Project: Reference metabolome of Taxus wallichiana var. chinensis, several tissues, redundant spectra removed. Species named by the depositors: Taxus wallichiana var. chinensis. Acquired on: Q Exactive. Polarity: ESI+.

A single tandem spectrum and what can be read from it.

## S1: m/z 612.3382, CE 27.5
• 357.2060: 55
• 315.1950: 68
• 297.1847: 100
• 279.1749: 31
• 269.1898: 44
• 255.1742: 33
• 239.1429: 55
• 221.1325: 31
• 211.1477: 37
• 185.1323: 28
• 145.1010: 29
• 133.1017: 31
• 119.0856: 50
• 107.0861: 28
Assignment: Peaks explained: 357.2060 C22H29O4+, 315.1950 C20H27O3+, 297.1847 C20H25O2+, 269.1898 C19H25O+, 239.1429 C17H19O+, 119.0856 C9H11+. Best ion formula, uncertain: C31H50NO11+.
